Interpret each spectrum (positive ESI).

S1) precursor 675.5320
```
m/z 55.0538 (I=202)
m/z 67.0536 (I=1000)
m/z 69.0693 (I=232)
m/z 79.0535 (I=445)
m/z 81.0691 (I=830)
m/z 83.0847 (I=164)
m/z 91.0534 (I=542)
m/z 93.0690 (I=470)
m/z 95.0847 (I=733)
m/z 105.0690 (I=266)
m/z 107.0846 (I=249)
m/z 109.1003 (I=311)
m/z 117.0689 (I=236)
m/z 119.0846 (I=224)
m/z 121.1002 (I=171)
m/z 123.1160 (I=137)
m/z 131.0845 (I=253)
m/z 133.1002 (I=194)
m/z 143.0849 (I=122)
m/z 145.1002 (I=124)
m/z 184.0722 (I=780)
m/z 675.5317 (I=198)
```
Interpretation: Formula candidates: C45H71O4+ (score 0.57, explains 100%). Top candidate: [M+H]+ of C45H70O4. Assuming C45H71O4+: fragments: 145.1002 C11H13+, 143.0849 C11H11+, 133.1002 C10H13+, 131.0845 C10H11+, 123.1160 C9H15+, 121.1002 C9H13+, 119.0846 C9H11+, 117.0689 C9H9+, 109.1003 C8H13+, 107.0846 C8H11+, 105.0690 C8H9+, 95.0847 C7H11+, 93.0690 C7H9+, 91.0534 C7H7+, 83.0847 C6H11+, 81.0691 C6H9+, 79.0535 C6H7+, 69.0693 C5H9+, 67.0536 C5H7+, 55.0538 C4H7+. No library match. RT 13.5 min.

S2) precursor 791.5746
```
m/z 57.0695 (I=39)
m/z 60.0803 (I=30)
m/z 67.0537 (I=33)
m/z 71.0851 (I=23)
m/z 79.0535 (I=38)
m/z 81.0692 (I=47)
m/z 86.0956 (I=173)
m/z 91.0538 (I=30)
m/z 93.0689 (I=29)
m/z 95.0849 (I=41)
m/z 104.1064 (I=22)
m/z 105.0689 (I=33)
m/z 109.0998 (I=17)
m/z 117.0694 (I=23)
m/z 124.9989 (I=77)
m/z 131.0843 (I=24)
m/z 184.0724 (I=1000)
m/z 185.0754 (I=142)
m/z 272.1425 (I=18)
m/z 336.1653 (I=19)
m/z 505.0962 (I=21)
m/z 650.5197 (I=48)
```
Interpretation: Likely the lipid PC O-38:7 (C46H80NO7P, [M+H]+). What was isolated is the M+1 isotope of that ion. Estimated probability 0.74. RT 13.5 min.

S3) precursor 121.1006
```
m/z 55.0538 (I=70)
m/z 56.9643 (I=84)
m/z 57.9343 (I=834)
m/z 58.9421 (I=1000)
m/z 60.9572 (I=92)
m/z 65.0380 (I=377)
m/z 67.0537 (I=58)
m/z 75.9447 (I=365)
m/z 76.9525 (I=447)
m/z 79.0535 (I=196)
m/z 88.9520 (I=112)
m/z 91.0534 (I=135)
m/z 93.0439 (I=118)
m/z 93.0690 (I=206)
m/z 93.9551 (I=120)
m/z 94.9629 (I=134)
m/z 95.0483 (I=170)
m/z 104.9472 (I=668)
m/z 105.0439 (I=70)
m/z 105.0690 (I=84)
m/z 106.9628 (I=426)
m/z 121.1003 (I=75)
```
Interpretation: Ion formula C9H13+; adduct and structure open. Possibly formed in the source. Some main peaks are unassigned, so the spectrum may be mixed. RT 13.5 min.

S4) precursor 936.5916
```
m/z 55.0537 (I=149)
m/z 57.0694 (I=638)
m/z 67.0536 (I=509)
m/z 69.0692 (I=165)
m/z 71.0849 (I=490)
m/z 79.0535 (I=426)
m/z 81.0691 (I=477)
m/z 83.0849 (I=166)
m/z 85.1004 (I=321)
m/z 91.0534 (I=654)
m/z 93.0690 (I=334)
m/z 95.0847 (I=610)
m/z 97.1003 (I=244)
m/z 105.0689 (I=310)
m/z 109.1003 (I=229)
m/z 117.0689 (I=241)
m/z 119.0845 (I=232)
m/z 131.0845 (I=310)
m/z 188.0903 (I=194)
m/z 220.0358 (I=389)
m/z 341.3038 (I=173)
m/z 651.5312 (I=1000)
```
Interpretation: Small ions: 131.0845 C10H11+, 119.0845 C9H11+, 117.0689 C9H9+, 109.1003 C8H13+, 105.0689 C8H9+, 97.1003 C7H13+, 95.0847 C7H11+, 93.0690 C7H9+, 91.0534 C7H7+, 85.1004 C6H13+, 83.0849 C6H11+, 81.0691 C6H9+, 79.0535 C6H7+, 71.0849 C5H11+, 69.0692 C5H9+, 67.0536 C5H7+, 57.0694 C4H9+, 55.0537 C4H7+. Possible markers: 91.0534 (benzyl or tropylium). No formula scored well. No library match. RT 13.5 min.

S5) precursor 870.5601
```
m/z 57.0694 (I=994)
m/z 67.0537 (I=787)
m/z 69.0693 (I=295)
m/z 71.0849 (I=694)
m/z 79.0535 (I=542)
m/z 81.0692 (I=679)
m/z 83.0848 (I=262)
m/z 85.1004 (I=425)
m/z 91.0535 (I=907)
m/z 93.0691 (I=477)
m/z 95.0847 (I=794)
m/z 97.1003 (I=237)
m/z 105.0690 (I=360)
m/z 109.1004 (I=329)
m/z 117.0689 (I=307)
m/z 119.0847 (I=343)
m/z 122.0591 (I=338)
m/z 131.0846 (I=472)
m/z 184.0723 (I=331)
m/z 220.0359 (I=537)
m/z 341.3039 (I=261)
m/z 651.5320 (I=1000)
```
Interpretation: Tentatively the lipid PC 40:7;O (C48H82NO9P, [M+Na]+). Another ion of the same compound would help confirm this. Estimated probability 0.54. RT 13.6 min.
Peak assignments: 57.0694 C4H9+; 67.0537 C5H7+; 69.0693 C5H9+; 71.0849 C5H11+; 79.0535 C6H7+; 81.0692 C6H9+; 83.0848 C6H11+; 85.1004 C6H13+; 91.0535 C7H7+; 93.0691 C7H9+; 95.0847 C7H11+; 97.1003 C7H13+; 105.0690 C8H9+; 109.1004 C8H13+; 117.0689 C9H9+; 119.0847 C9H11+; 122.0591 C7H8NO+; 131.0846 C10H11+; 341.3039 C21H41O3+

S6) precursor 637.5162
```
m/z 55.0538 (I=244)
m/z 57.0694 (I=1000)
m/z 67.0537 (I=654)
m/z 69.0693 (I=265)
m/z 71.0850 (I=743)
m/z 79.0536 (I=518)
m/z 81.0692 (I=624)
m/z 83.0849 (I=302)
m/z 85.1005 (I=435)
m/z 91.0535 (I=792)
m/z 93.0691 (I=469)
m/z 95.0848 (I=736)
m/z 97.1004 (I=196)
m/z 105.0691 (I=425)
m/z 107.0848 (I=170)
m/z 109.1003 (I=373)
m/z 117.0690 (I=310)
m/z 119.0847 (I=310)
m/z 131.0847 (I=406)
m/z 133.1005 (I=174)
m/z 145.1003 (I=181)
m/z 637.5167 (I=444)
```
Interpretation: Best ion formula, uncertain: C42H69O4+. RT 13.6 min.
Peak assignments: 55.0538 C4H7+; 57.0694 C4H9+; 67.0537 C5H7+; 69.0693 C5H9+; 71.0850 C5H11+; 79.0536 C6H7+; 81.0692 C6H9+; 83.0849 C6H11+; 85.1005 C6H13+; 91.0535 C7H7+; 93.0691 C7H9+; 95.0848 C7H11+; 97.1004 C7H13+; 105.0691 C8H9+; 107.0848 C8H11+; 109.1003 C8H13+; 117.0690 C9H9+; 119.0847 C9H11+; 131.0847 C10H11+; 133.1005 C10H13+; 145.1003 C11H13+; 637.5167 precursor

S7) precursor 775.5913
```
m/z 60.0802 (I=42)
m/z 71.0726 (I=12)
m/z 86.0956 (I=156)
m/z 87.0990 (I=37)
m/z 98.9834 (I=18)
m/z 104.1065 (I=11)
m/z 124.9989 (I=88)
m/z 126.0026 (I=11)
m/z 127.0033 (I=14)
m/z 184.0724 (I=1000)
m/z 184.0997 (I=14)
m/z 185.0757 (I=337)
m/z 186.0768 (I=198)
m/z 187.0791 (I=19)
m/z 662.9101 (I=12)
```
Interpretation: Likely the lipid PC 34:2 (C42H80NO8P, [M+NH4]+). Another ion of the same compound would help confirm this. Estimated probability 0.74. RT 13.7 min.
Peak assignments: 60.0802 C3H10N+; 86.0956 C5H12N+; 124.9989 C2H6O4P+; 184.0724 C5H15NO4P+

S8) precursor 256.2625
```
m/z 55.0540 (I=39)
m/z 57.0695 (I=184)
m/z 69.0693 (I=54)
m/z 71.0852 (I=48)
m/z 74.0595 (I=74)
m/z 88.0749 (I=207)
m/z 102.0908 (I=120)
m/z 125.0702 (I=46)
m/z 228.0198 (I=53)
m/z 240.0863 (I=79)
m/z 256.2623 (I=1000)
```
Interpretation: Likely Palmitamide, CCCCCCCCCCCCCCCC(N)=O or a close isomer (C16H33NO, [M+H]+). Likely class: Fatty Acyls. Estimated probability 0.74. RT 13.7 min.
Candidates for C16H33NO [M+H]+, with the chance of each: Palmitamide, CCCCCCCCCCCCCCCC(N)=O (32%); not listed (68%)
Peak assignments: 55.0540 C4H7+; 57.0695 C4H9+; 69.0693 C5H9+; 71.0852 C5H11+; 74.0595 C3H8NO+; 88.0749 C4H10NO+; 102.0908 C5H12NO+; 256.2623 precursor

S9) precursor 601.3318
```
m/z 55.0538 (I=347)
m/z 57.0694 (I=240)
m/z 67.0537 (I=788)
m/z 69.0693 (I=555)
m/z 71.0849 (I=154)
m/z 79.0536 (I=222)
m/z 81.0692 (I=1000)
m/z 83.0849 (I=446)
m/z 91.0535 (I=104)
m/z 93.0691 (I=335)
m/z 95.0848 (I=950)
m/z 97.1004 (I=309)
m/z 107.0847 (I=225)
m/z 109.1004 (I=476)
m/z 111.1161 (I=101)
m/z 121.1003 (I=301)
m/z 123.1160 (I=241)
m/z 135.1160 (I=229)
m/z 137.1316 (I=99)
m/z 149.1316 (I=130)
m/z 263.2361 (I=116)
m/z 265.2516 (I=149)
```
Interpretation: Likely the lipid LPI 18:0 (C27H53O12P, [M+H]+). Estimated probability 0.87. RT 13.7 min.
Peak assignments: 55.0538 C4H7+; 57.0694 C4H9+; 67.0537 C5H7+; 69.0693 C5H9+; 71.0849 C5H11+; 79.0536 C6H7+; 81.0692 C6H9+; 83.0849 C6H11+; 91.0535 C7H7+; 93.0691 C7H9+; 95.0848 C7H11+; 97.1004 C7H13+; 107.0847 C8H11+; 109.1004 C8H13+; 111.1161 C8H15+; 121.1003 C9H13+; 123.1160 C9H15+; 135.1160 C10H15+; 137.1316 C10H17+; 149.1316 C11H17+; 263.2361 C18H31O+; 265.2516 C18H33O+

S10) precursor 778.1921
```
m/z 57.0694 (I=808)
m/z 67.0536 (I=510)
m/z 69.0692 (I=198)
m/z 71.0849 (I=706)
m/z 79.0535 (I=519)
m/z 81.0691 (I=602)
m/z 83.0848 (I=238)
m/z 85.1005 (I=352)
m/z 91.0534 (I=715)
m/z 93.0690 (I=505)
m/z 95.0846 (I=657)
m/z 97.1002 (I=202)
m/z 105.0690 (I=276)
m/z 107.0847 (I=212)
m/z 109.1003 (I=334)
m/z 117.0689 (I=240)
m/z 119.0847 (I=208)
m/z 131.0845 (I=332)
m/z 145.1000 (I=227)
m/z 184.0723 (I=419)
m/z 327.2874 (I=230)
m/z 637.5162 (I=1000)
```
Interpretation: Small ions: 145.1000 C11H13+, 131.0845 C10H11+, 119.0847 C9H11+, 117.0689 C9H9+, 109.1003 C8H13+, 107.0847 C8H11+, 105.0690 C8H9+, 97.1002 C7H13+, 95.0846 C7H11+, 93.0690 C7H9+, 91.0534 C7H7+, 85.1005 C6H13+, 83.0848 C6H11+, 81.0691 C6H9+, 79.0535 C6H7+, 71.0849 C5H11+, 69.0692 C5H9+, 67.0536 C5H7+, 57.0694 C4H9+. Possible markers: 91.0534 (benzyl or tropylium). No formula scored well. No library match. RT 13.7 min.

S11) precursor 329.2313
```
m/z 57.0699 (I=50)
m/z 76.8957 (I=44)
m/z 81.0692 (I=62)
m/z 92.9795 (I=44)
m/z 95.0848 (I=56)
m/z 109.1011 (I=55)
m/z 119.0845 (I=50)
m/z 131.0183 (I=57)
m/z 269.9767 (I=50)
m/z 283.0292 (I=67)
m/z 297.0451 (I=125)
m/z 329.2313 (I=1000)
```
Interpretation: Best ion formula, uncertain: C18H33O5+. The call may need more than this one scan. RT 13.7 min.

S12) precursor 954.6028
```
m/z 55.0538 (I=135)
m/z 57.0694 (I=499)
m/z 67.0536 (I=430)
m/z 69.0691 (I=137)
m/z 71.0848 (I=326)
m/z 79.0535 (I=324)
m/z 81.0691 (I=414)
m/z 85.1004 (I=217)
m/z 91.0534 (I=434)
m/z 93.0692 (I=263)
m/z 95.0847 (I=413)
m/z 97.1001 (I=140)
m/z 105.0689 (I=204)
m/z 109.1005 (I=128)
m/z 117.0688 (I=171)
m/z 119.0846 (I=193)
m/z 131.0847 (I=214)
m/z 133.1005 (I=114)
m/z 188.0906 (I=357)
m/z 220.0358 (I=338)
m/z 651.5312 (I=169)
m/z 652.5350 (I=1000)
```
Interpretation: [M+H]+ of C51H88NO13P; a weak lead is CCC=CCC=CCC=CCC=CCC=CCC=CCCC(=O)OC(COC(=O)CCCCCCCCCCCCCCCCC)COP(=O)(O)OCCNCC1(O)OCC(O)C(O)C1O or something close to it. Estimated probability 0.51. RT 13.7 min.
Candidates for C51H88NO13P [M+H]+, with the chance of each: CCC=CCC=CCC=CCC=CCC=CCC=CCCC(=O)OC(COC(=O)CCCCCCCCCCCCCCCCC)COP(=O)(O)OCCNCC1(O)OCC(O)C(O)C1O (26%); not listed (74%)
Peak assignments: 55.0538 C4H7+; 57.0694 C4H9+; 67.0536 C5H7+; 69.0691 C5H9+; 71.0848 C5H11+; 79.0535 C6H7+; 81.0691 C6H9+; 85.1004 C6H13+; 91.0534 C7H7+; 93.0692 C7H9+; 95.0847 C7H11+; 97.1001 C7H13+; 105.0689 C8H9+; 109.1005 C8H13+; 117.0688 C9H9+; 119.0846 C9H11+; 131.0847 C10H11+; 133.1005 C10H13+; 188.0906 C8H14NO4+; 220.0358 C7H11NO5P+; 651.5312 C43H71O4+

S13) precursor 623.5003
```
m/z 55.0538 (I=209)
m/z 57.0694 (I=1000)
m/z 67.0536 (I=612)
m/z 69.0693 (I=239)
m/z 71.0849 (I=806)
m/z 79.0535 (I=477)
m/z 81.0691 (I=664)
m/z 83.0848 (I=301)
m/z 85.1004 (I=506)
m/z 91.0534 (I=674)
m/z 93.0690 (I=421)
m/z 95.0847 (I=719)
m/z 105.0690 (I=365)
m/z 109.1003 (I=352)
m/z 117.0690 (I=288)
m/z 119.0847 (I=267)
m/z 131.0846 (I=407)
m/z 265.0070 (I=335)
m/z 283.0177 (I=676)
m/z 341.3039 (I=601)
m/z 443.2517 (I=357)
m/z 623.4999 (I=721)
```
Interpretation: Best ion formula, uncertain: C41H67O4+. RT 13.7 min.
Peak assignments: 55.0538 C4H7+; 57.0694 C4H9+; 67.0536 C5H7+; 69.0693 C5H9+; 71.0849 C5H11+; 79.0535 C6H7+; 81.0691 C6H9+; 83.0848 C6H11+; 85.1004 C6H13+; 91.0534 C7H7+; 93.0690 C7H9+; 95.0847 C7H11+; 105.0690 C8H9+; 109.1003 C8H13+; 117.0690 C9H9+; 119.0847 C9H11+; 131.0846 C10H11+; 341.3039 C21H41O3+; 623.4999 precursor

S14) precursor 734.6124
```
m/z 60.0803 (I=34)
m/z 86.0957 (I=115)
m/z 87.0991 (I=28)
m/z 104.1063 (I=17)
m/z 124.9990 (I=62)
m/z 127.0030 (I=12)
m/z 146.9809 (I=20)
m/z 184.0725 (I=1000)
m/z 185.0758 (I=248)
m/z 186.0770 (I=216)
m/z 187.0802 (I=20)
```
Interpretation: Small ions: 86.0957 C5H12N+. Formula candidates: C40H85N3O6P+ (score 0.22, explains 84%). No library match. RT 13.8 min.

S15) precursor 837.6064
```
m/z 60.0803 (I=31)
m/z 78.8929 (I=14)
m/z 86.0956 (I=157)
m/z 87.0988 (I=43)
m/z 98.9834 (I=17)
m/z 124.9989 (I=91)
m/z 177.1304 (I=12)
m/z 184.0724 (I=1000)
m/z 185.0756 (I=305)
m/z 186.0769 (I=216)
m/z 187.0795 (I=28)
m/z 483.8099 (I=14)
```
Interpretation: Best ion formula, uncertain: C47H86N2O8P+. RT 13.8 min.
Peak assignments: 86.0956 C5H12N+; 124.9989 C2H6O4P+; 184.0724 C5H15NO4P+

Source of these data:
MS platform: Orbitrap Fusion Lumos
This injection: run type: blank; method: C18 HSS T3, positive mode
Title: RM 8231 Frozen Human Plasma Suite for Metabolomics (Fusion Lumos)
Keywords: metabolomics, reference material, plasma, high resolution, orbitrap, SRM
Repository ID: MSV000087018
